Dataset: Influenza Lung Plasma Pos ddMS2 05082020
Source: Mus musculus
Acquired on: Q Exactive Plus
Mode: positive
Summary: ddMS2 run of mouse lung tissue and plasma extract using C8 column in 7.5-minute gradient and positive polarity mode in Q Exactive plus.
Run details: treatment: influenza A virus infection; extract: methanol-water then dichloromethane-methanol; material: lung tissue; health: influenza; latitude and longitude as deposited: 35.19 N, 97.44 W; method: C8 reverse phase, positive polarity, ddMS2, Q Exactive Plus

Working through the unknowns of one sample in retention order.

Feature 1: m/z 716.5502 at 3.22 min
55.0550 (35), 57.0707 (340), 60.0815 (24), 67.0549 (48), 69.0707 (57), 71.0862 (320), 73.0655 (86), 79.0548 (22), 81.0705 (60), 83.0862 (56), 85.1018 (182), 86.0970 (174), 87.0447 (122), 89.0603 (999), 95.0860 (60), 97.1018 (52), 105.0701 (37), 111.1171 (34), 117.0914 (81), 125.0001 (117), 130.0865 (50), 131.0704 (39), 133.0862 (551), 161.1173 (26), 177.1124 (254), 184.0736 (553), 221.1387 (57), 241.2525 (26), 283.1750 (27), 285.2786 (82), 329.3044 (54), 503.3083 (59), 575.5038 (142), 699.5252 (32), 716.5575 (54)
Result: Small ions: 133.0862 C6H13O3+, 130.0865 C6H12NO2+, 117.0914 C6H13O2+, 97.1018 C7H13+, 95.0860 C7H11+, 89.0603 C4H9O2+, 87.0447 C4H7O2+, 86.0970 C5H12N+, 85.1018 C6H13+, 83.0862 C6H11+, 81.0705 C6H9+, 73.0655 C4H9O+, 71.0862 C5H11+, 69.0707 C5H9+, 57.0707 C4H9+. Often a marker: 133.0862 (polyethylene glycol unit), 89.0603 (polyethylene glycol unit); isomers are possible.

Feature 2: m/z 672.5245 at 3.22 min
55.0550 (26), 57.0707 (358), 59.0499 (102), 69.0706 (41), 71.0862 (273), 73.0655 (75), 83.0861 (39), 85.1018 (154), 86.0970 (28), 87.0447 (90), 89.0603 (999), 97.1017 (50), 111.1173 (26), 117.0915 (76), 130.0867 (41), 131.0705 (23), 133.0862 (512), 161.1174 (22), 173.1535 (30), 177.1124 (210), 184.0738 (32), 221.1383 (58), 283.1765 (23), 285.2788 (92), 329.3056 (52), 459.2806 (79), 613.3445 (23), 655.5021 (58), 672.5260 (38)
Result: [M+NH4]+ of C34H70O11; a weak lead is CCCCCCCCCCCCCCOCCOCCOCCOCCOCCOCCOCCOCCOCCOCCO or something close to it. Likely class: Organooxygen compounds. Confidence 0.58.
Chance of each structure for C34H70O11 [M+NH4]+: CCCCCCCCCCCCCCOCCOCCOCCOCCOCCOCCOCCOCCOCCOCCO 0.58 | not listed 0.42
Annotated peaks: 672.5260 = C34H74NO11+ (precursor) | 655.5021 = C34H71O11+ (loss of NH3) | 459.2806 = C20H43O11+ | 329.3056 = C20H41O3+ | 177.1124 = C8H17O4+ | 133.0862 = C6H13O3+ | 117.0915 = C6H13O2+ | 97.1017 = C7H13+ | 89.0603 = C4H9O2+ | 87.0447 = C4H7O2+ | 85.1018 = C6H13+ | 73.0655 = C4H9O+ | 71.0862 = C5H11+ | 69.0706 = C5H9+ | 59.0499 = C3H7O+ | 57.0707 = C4H9+

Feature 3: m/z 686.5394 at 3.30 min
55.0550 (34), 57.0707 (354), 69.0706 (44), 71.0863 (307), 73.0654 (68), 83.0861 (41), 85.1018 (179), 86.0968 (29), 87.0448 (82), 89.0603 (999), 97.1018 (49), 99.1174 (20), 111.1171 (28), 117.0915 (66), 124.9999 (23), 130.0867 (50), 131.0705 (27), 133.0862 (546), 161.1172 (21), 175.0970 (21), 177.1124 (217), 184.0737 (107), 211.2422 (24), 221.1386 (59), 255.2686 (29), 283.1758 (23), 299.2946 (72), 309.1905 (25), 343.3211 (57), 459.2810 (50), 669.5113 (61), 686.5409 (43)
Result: [M+NH4]+ of C35H72O11; a weak lead is CCCCCCCCCCCCCCCOCCOCCOCCOCCOCCOCCOCCOCCOCCOCCO or something close to it. Confidence 0.52.
Chance of each structure for C35H72O11 [M+NH4]+: CCCCCCCCCCCCCCCOCCOCCOCCOCCOCCOCCOCCOCCOCCOCCO 0.40 | not listed 0.60
Annotated peaks: 686.5409 = C35H76NO11+ (precursor) | 459.2810 = C20H43O11+ | 343.3211 = C21H43O3+ | 221.1386 = C10H21O5+ | 184.0737 = C9H12O4+• | 177.1124 = C8H17O4+ | 133.0862 = C6H13O3+ | 117.0915 = C6H13O2+ | 97.1018 = C7H13+ | 89.0603 = C4H9O2+ | 87.0448 = C4H7O2+ | 85.1018 = C6H13+ | 83.0861 = C6H11+ | 73.0654 = C4H9O+ | 71.0863 = C5H11+ | 69.0706 = C5H9+ | 57.0707 = C4H9+

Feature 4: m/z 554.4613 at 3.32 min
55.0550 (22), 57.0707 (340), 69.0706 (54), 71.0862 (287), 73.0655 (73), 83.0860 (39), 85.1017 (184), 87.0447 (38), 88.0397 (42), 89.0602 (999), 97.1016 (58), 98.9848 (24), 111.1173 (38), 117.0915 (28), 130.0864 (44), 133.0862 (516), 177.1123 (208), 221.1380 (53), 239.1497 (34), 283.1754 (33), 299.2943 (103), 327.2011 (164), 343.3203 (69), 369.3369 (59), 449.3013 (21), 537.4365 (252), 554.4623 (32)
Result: [M+NH4]+ of C29H60O8; a weak lead is CCCCCCCCCCCCCCCOCCOCCOCCOCCOCCOCCOCCO or something close to it. Confidence 0.64.
Chance of each structure for C29H60O8 [M+NH4]+: CCCCCCCCCCCCCCCOCCOCCOCCOCCOCCOCCOCCO 0.64 | not listed 0.36
Annotated peaks: 554.4623 = C29H64NO8+ (precursor) | 537.4365 = C29H61O8+ (loss of NH3) | 97.1016 = C7H13+ | 85.1017 = C6H13+ | 73.0655 = C4H9O+ | 71.0862 = C5H11+ | 69.0706 = C5H9+ | 57.0707 = C4H9+

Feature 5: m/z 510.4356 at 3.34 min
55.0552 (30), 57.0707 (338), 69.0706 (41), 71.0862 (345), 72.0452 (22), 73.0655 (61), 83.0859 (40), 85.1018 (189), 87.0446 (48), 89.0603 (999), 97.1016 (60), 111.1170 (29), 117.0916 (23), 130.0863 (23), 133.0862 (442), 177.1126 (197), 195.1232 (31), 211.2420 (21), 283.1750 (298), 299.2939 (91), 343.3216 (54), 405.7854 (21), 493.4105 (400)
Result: [M+NH4]+ of C27H56O7; a weak lead is CCCCCCCCCCCCCCCOCCOCCOCCOCCOCCOCCO or something close to it. Confidence 0.57.
Chance of each structure for C27H56O7 [M+NH4]+: CCCCCCCCCCCCCCCOCCOCCOCCOCCOCCOCCO 0.57 | not listed 0.43
Annotated peaks: 493.4105 = C27H57O7+ (loss of NH3) | 97.1016 = C7H13+ | 87.0446 = C4H7O2+ | 85.1018 = C6H13+ | 83.0859 = C6H11+ | 73.0655 = C4H9O+ | 71.0862 = C5H11+ | 69.0706 = C5H9+ | 57.0707 = C4H9+

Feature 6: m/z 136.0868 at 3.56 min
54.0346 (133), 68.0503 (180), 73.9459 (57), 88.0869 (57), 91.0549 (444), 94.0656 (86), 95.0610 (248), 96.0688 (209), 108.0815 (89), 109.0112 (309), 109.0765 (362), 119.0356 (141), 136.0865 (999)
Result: Ion formula C7H10N3+; adduct and structure open. Confidence 1.00.
Annotated peaks: 136.0865 = C7H10N3+ (precursor) | 109.0765 = C6H9N2+ (loss of HCN) | 95.0610 = C5H7N2+ (loss of C2H3N) | 94.0656 = C6H8N+ (loss of CH2N2) | 68.0503 = C4H6N+ (loss of C3H4N2) | 54.0346 = C3H4N+ (loss of C4H6N2)

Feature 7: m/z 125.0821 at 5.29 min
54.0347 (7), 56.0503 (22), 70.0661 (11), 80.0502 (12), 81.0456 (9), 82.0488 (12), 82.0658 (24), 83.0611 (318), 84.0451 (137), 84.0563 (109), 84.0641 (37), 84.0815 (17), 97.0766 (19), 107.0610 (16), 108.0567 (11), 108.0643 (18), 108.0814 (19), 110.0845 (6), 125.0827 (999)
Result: Small ions: 97.0766 C5H9N2+, 84.0563 C3H6N3+, 83.0611 C4H7N2+, 82.0658 C5H8N+.

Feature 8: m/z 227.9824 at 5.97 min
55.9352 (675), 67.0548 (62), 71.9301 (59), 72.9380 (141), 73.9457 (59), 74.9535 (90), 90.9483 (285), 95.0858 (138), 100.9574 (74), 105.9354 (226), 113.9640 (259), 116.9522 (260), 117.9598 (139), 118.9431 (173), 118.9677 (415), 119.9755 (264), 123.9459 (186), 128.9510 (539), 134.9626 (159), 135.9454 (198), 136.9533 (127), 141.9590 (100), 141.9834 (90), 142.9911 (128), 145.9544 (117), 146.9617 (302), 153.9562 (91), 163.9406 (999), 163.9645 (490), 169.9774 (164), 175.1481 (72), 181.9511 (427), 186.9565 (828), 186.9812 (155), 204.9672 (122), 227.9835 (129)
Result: Likely inorganic or metal-containing ion. Confidence 0.80.

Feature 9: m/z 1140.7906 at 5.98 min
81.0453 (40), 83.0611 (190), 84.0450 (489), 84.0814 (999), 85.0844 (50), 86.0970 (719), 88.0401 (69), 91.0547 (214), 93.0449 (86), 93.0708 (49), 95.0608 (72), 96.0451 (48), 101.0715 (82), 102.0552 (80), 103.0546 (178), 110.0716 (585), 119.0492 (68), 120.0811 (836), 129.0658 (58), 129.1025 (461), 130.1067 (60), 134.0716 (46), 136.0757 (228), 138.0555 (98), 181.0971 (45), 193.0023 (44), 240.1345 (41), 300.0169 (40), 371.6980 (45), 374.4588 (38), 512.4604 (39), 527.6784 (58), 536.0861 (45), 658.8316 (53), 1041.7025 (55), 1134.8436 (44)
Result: Small ions: 138.0555 C7H8NO2+, 129.1025 C6H13N2O+, 120.0811 C8H10N+, 110.0716 C5H8N3+, 103.0546 C8H7+, 102.0552 C4H8NO2+, 101.0715 C4H9N2O+, 95.0608 C5H7N2+, 93.0449 C5H5N2+, 91.0547 C7H7+, 88.0401 C3H6NO2+, 86.0970 C5H12N+, 84.0814 C5H10N+, 84.0450 C4H6NO+, 83.0611 C4H7N2+. Often a marker: 120.0811 (phenylalanine immonium), 110.0716 (histidine immonium), 91.0547 (benzyl or tropylium); isomers are possible.

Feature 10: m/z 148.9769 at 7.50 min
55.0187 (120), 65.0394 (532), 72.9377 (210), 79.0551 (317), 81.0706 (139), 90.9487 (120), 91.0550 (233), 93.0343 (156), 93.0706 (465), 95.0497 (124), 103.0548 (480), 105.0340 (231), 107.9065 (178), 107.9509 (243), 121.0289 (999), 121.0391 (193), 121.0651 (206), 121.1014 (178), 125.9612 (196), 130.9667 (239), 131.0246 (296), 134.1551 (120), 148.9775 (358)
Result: Neutral losses: H2O to 130.9667.
